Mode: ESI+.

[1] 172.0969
tall (> 33 %): m/z 87.044 [C4H7O2+ (C4H7NO lost)] 148.977
medium (8–33 %): m/z 172.097 [C8H14NO3+ (precursor)] 130.966 125.961
short (≤ 8 %): m/z 107.951 89.940 86.060 86.096 126.091 112.040 109.101 78.091 95.045
Best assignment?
Composition C8H14NO3+; not identified further. A better scan would help confirm this. Observed at 2.1 min.

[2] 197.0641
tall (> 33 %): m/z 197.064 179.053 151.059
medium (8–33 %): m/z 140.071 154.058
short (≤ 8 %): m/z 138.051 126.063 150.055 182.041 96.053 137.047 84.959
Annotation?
Composition C9H10NO4+; not identified further. What was isolated is the M+1 isotope of that ion. Observed at 2.2 min.

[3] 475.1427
tall (> 33 %): m/z 475.142 [C18H28NaO13+ (precursor)] 225.074 [C9H14NaO5+]
medium (8–33 %): m/z 193.047 [C8H10NaO4+]
short (≤ 8 %): m/z 387.129 [C17H23O10+ (CH5NaO3 lost)] 215.022 81.910 172.102
Annotation?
Likely formula C18H28O13 ([M+Na]+, ion C18H28NaO13+). A better scan would help confirm this. Observed at 2.0 min.

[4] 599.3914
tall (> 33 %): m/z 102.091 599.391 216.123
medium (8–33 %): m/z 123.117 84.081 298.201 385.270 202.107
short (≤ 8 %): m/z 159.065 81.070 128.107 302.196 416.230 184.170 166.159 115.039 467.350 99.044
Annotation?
Formula candidates: C31H55N2O9+, score 0.25. Low-mass fragments fit 123.117 C9H15+, 84.081 C5H10N+, 81.070 C6H9+. Commonly read as 84.081 (lysine or pipecolate immonium), though other structures fit. Observed at 2.2 min.

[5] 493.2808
tall (> 33 %): m/z 493.281 [C28H37N4O4+ (precursor)]
medium (8–33 %): m/z 251.070 [C16H11O3+] 265.086 [C17H13O3+] 98.096 [C6H12N+] 155.118 [C8H15N2O+] 100.076 [C5H10NO+]
short (≤ 8 %): m/z 348.123 [C21H18NO4+] 84.081 [C5H10N+] 214.191 [C11H24N3O+] 169.134 [C9H17N2O+] 112.112 [C7H14N+] 322.144 [C20H20NO3+] 476.255 [C28H34N3O4+ (NH3 lost)] 229.202 [C11H25N4O+] 475.271 [C28H35N4O3+ (H2O lost)] 129.139 [C7H17N2+] 422.208 [C24H28N3O4+ (C4H9N lost)] 119.049 [C8H7O+]
What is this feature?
[M+H]+ of C28H36N4O4; a weak lead is O=C1C2c3cc(ccc3OC2c2ccc(O)cc2)C2CC(O)=NCCCN1CCCCNCCCN2 or something close to it. Observed at 2.1 min.
Candidates for C28H36N4O4 [M+H]+, with the chance of each: O=C1C2c3cc(ccc3OC2c2ccc(O)cc2)C2CC(O)=NCCCN1CCCCNCCCN2 (0.28); O=C1CC2NCCCNCCCCN(CCCN1)C(=O)C=Cc1ccc(O)c(c1)Oc1ccc2cc1 (0.17); O=C1CC2NCCCCNCCCN(CCCN1)C(=O)C1c3cc2ccc3OC1c1ccc(O)cc1 (0.05); O=C1CC2NCCCNCCCCN(CCCN1)C(=O)C1c3c(cccc32)OC1c1ccc(O)cc1 (0.04); not listed (0.46)

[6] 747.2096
tall (> 33 %): m/z 194.045 [C9H8NO4+] 166.050 [C8H8NO3+] 212.055 [C9H10NO5+]
short (≤ 8 %): m/z 110.060 [C6H8NO+] 138.055 [C7H8NO2+] 123.044 95.049 122.060 85.029
Identity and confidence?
Tentative composition C30H39N2O20+. Observed at 2.1 min.
Candidates for C15H19NO10 [2M+H]+, with the chance of each: DIMBOA + O-Hex, COc1ccc2c(c1)OC(OC1OC(CO)C(O)C(O)C1O)C(=O)N2O (0.30); not listed (0.70)

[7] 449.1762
tall (> 33 %): m/z 224.056 [C10H10NO5+] 196.060 [C9H10NO4+]
medium (8–33 %): m/z 242.066 [C10H12NO6+] 181.037 [C8H7NO4+•]
short (≤ 8 %): m/z 153.054 [C8H9O3+] 137.047 225.063 447.346 164.034 168.066 179.058 125.060
What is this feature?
Likely formula C18H25NO11 ([M+NH4]+, ion C18H29N2O11+). Observed at 2.1 min.

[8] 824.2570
tall (> 33 %): m/z 224.056 [C10H10NO5+] 196.060 [C9H10NO4+] 242.066 [C10H12NO6+]
medium (8–33 %): m/z 181.037
short (≤ 8 %): m/z 153.055 [C8H9O3+] 137.047 225.063 447.347 164.035 168.066 179.058
Best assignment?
Tentative composition C32H46N3O22+. Another ion of the same compound would help confirm this. Observed at 2.1 min.

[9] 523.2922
tall (> 33 %): m/z 523.292 [C29H39N4O5+ (precursor)]
medium (8–33 %): m/z 281.080 [C17H13O4+] 155.118 [C8H15N2O+] 295.098 [C18H15O4+]
short (≤ 8 %): m/z 352.155 [C21H22NO4+] 168.803 161.024 [C9H5O3+] 229.205 134.072 [C7H8N3+] 301.319 171.133 170.961 97.069
Best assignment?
Likely formula C29H38N4O5 ([M+H]+, ion C29H39N4O5+). A better scan would help confirm this. Observed at 2.3 min.
Candidates for C29H38N4O5 [M+H]+, with the chance of each: Ephedradine B, COc1cc(C2Oc3ccc4cc3C2C(=O)N2CCCCNCCCNC4CC(O)=NCCC2)ccc1O (0.09); COc1cc2cc3c1OC(c1ccc(O)cc1)C3C(=O)N1CCCCNCCCNC2CC(=O)NCCC1 (0.05); COc1ccc(C2Oc3c(O)cc4cc3C2C(=O)N2CCCCNCCCNC4CC(=O)NCCC2)cc1 (in silico) (0.04); not listed (0.82)

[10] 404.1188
tall (> 33 %): m/z 224.056 [C10H10NO5+] 196.060 [C9H10NO4+]
medium (8–33 %): m/z 181.037 [C8H7NO4+•] 137.047 [C7H7NO2+•] 153.054 [C8H9O3+]
short (≤ 8 %): m/z 179.058 242.066 125.060 166.013 123.044 164.034 168.066 136.039 225.063 153.042 110.036 180.029 165.042
Which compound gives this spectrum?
[M+H]+ of C16H21NO11; a weak lead is COc1ccc2c(c1OC)OC(OC1OC(CO)C(O)C(O)C1O)C(=O)N2O or something close to it. Observed at 2.1 min.
Candidates for C16H21NO11 [M+H]+, with the chance of each: COc1ccc2c(c1OC)OC(OC1OC(CO)C(O)C(O)C1O)C(=O)N2O (0.58); COc1cc2c(cc1OC)N(O)C(=O)C(OC1OC(CO)C(O)C(O)C1O)O2 (in silico) (0.03); not listed (0.39)

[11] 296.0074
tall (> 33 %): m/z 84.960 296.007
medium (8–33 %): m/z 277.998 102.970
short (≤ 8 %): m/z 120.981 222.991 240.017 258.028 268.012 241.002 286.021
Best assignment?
Likely inorganic or metal-containing ion. Observed at 2.3 min.

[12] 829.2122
tall (> 33 %): m/z 426.101 185.042 [C6H10NaO5+] 231.048 [C7H12NaO7+]
medium (8–33 %): m/z 203.053 [C6H12NaO6+] 191.055 [C7H11O6+]
short (≤ 8 %): m/z 409.099 218.042 246.037 169.047 190.048 157.047 202.048 217.035
What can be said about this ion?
Tentative composition C32H42N2NaO22+. Observed at 2.1 min.

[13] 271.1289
tall (> 33 %): m/z 166.050 [C8H8NO3+]
medium (8–33 %): m/z 138.055 [C7H8NO2+] 194.045 [C9H8NO4+ (C3H11NO lost)] 226.071 [C10H12NO5+ (C2H7N lost)]
short (≤ 8 %): m/z 110.060 [C6H8NO+] 122.060 171.126 202.107 123.044 123.117 258.169 95.049 145.050 81.070
What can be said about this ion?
Tentative composition C12H19N2O5+. Observed at 2.0 min.
Candidates for C12H15NO5 [M+NH4]+, with the chance of each: CCOC1Oc2cc(OC)ccc2N(OC)C1=O (in silico) (0.11); not listed (0.89)

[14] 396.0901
tall (> 33 %): m/z 185.042 [C6H10NaO5+] 231.048 [C7H12NaO7+]
medium (8–33 %): m/z 203.053 [C6H12NaO6+] 396.091 [C15H19NNaO10+ (precursor)]
short (≤ 8 %): m/z 379.088 169.047 161.045 216.027 141.052 97.026 96.018 95.010 113.021 157.047 188.032 128.044 125.021 187.025
Annotation?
[M+Na]+ of C15H19NO10; probably DIMBOA + O-Hex, COc1ccc2c(c1)OC(OC1OC(CO)C(O)C(O)C1O)C(=O)N2O or a near isomer. Observed at 2.1 min.
Candidates for C15H19NO10 [M+Na]+, with the chance of each: DIMBOA + O-Hex, COc1ccc2c(c1)OC(OC1OC(CO)C(O)C(O)C1O)C(=O)N2O (0.86); not listed (0.14)

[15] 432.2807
tall (> 33 %): m/z 89.060 [C4H9O2+] 133.086 [C6H13O3+]
medium (8–33 %): m/z 177.113 [C8H17O4+] 415.253 [C18H39O10+ (NH3 lost)]
short (≤ 8 %): m/z 87.044 [C4H7O2+] 221.139 [C10H21O5+] 131.071 371.231 309.192 283.175 307.226 107.071 410.860 113.943 392.436 105.913 159.157
Which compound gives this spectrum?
[M+NH4]+ of C18H38O10, probably Nonaethylene glycol, OCCOCCOCCOCCOCCOCCOCCOCCOCCO. Observed at 2.2 min.
Candidates for C18H38O10 [M+NH4]+, with the chance of each: Nonaethylene glycol, OCCOCCOCCOCCOCCOCCOCCOCCOCCO (0.88); not listed (0.12)

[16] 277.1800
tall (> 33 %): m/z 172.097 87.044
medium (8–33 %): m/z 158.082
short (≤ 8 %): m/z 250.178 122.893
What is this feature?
Low-mass fragments fit 87.044 C4H7O2+. Observed at 2.3 min.

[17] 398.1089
tall (> 33 %): m/z 177.055 [C10H9O3+]
medium (8–33 %): m/z 145.029 [C9H5O2+] 169.013 [C7H5O5+] 132.045
short (≤ 8 %): m/z 123.008
Annotation?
Likely formula C17H16O10 ([M+NH4]+, ion C17H20NO10+). Observed at 2.0 min.
Candidates for C17H16O10 [M+NH4]+, with the chance of each: COc1cc(C=CC(=O)OC2C(O)C=C(C(=O)O)OC2C(=O)O)ccc1O (in silico) (0.16); not listed (0.84)

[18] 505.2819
tall (> 33 %): m/z 505.281 [C29H37N4O4+ (precursor)] 265.086 [C17H13O3+] 462.239 [C27H32N3O4+ (C2H5N lost)]
medium (8–33 %): m/z 419.196 [C25H27N2O4+ (C4H10N2 lost)] 448.222 [C26H30N3O4+ (C3H7N lost)] 450.238 [C26H32N3O4+ (C3H5N lost)] 153.103 [C8H13N2O+] 119.049 [C8H7O+] 84.081 [C5H10N+]
short (≤ 8 %): m/z 198.160 [C10H20N3O+] 184.144 [C9H18N3O+] 98.096 [C6H12N+] 417.180 [C25H25N2O4+ (C4H12N2 lost)] 120.057 [C8H8O+•] 110.097 [C7H12N+] 155.118 [C8H15N2O+] 155.154 [C9H19N2+] 153.113
Which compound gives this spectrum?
Tentative composition C29H37N4O4+. Observed at 2.2 min.

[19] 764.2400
tall (> 33 %): m/z 194.045 [C9H8NO4+] 166.050 [C8H8NO3+] 212.056 [C9H10NO5+]
short (≤ 8 %): m/z 110.060 123.044 138.055 447.351 85.029 122.060 95.049
Identity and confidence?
Tentative composition C30H42N3O20+. Another ion of the same compound would help confirm this. Observed at 2.1 min.

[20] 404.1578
tall (> 33 %): m/z 193.086 [C11H13O3+] 91.054 [C7H7+]
medium (8–33 %): m/z 224.055 [C10H10NO5+] 211.097 [C11H15O4+] 137.060 [C8H9O2+] 196.061 [C9H10NO4+]
short (≤ 8 %): m/z 140.097 193.984 270.141
Best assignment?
Tentative composition C17H26NO10+. A better scan would help confirm this. Observed at 2.3 min.

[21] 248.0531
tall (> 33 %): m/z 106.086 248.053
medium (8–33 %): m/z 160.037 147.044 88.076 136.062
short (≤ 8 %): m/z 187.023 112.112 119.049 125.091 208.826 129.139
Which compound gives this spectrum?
Composition C10H11NNaO5+; not identified further. Another ion of the same compound would help confirm this. Observed at 2.0 min.

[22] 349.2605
tall (> 33 %): m/z 349.260 [C19H33N4O2+ (precursor)] 129.139 [C7H17N2+] 112.112 [C7H14N+] 204.102 [C12H14NO2+] 275.175 [C16H23N2O2+ (C3H10N2 lost)] 100.076 [C5H10NO+]
medium (8–33 %): m/z 155.118 [C8H15N2O+] 169.134 [C9H17N2O+] 84.081 [C5H10N+] 98.096 [C6H12N+] 147.044 [C9H7O2+] 171.149 [C9H19N2O+] 214.192 [C11H24N3O+]
short (≤ 8 %): m/z 229.202 [C11H25N4O+] 274.043 212.176 [C11H22N3O+] 336.011 140.140
Best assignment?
Tentative composition C19H33N4O2+. Observed at 2.0 min.
Candidates for C19H32N4O2 [M+H]+, with the chance of each: 8-(4-hydroxyphenyl)-1,5,9,13-tetrazacycloheptadecan-6-one, OC1=NCCCNCCCCNCCCNC(c2ccc(O)cc2)C1 (in silico) (0.09); 8-(3-hydroxyphenyl)-1,5,9,13-tetrazacycloheptadecan-6-one, O=C1CC(c2cccc(O)c2)NCCCNCCCCNCCCN1 (0.04); NCCCNCCCCNCCCNC(=O)C=Cc1ccc(O)cc1 (in silico) (0.03); not listed (0.84)

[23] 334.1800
tall (> 33 %): m/z 120.058 [C5H11ClN+]
medium (8–33 %): m/z 334.178 [C16H29ClNO4+ (precursor)] 123.117 [C9H15+]
short (≤ 8 %): m/z 81.070 115.039 146.073 80.026 215.128
Identity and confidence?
Likely formula C16H28ClNO4 ([M+H]+, ion C16H29ClNO4+). Observed at 2.3 min.
Candidates for C16H28ClNO4 [M+H]+, with the chance of each: CC1(C)CC(OC(=O)CCCC(=O)O)CC(C)(C)N1CCCl (in silico) (0.14); not listed (0.86)

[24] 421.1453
tall (> 33 %): m/z 224.056 [C10H10NO5+] 196.060 [C9H10NO4+]
medium (8–33 %): m/z 242.066 [C10H12NO6+] 181.037 [C8H7NO4+•]
short (≤ 8 %): m/z 137.047 153.054 [C8H9O3+] 225.063 179.058 164.034 168.066 85.028 125.060 123.044 166.014 136.039 165.042
Best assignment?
[M+NH4]+ of C16H21NO11; probably COc1ccc2c(c1OC)OC(OC1OC(CO)C(O)C(O)C1O)C(=O)N2O or a near isomer. Observed at 2.1 min.
Candidates for C16H21NO11 [M+NH4]+, with the chance of each: COc1ccc2c(c1OC)OC(OC1OC(CO)C(O)C(O)C1O)C(=O)N2O (0.72); not listed (0.28)

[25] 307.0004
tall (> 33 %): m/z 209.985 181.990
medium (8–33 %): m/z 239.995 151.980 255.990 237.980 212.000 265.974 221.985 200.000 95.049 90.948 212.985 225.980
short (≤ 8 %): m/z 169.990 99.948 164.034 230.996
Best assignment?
Probably not a sample metabolite as such: iron adduct ion, FeC11H11N2O5+. Observed at 2.3 min.

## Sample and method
Species: Zea mays
Instrument: Q-Exactive
Preparation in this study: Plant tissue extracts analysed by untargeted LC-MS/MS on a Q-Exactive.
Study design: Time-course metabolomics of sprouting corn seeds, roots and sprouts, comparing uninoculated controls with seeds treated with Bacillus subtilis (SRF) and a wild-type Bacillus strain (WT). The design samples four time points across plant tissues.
Time: time point T3
Treatment: uninoculated control
Material: root
Data set: Corn Time Laps II
MassIVE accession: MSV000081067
